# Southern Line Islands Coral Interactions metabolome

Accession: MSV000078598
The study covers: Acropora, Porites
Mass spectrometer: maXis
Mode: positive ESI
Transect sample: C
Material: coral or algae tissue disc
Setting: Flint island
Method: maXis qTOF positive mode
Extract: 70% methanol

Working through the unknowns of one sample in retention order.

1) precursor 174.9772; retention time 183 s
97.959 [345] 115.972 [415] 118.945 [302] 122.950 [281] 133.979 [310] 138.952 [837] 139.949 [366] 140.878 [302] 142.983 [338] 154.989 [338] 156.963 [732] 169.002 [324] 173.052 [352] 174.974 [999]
Likely inorganic or metal-containing ion. A better scan would help confirm this. (p = 0.75)

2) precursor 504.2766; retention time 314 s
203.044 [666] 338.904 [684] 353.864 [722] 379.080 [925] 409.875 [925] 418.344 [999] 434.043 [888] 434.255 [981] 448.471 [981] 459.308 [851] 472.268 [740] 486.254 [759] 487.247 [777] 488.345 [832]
Best ion formula, uncertain: C26H43KNO6+. This ion alone may not settle the call.

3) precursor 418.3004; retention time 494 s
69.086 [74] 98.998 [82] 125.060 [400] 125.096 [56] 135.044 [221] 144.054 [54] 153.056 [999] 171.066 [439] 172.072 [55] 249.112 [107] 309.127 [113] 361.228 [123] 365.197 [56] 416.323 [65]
Best ion formula, uncertain: C25H40NO4+. A better scan would help confirm this. (p = 0.59).
Peak assignments: 125.060 C7H9O2+; 125.096 C8H13O+; 135.044 C8H7O2+; 153.056 C8H9O3+; 171.066 C8H11O4+; 249.112 C14H17O4+

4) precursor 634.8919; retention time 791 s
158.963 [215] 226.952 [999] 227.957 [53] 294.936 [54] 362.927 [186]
Likely inorganic or metal-containing ion. (p = 0.80)

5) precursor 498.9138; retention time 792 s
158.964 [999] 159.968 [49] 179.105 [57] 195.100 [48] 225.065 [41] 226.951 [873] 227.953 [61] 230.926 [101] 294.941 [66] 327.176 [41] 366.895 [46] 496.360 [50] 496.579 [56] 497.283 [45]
Likely inorganic or metal-containing ion. (p = 0.80)

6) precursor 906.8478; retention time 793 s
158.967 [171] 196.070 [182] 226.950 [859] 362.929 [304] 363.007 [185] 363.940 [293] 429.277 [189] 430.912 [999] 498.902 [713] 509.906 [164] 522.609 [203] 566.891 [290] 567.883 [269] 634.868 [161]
Best ion formula, uncertain: C57H112NO6+. Some main peaks are unassigned, so the spectrum may be mixed.
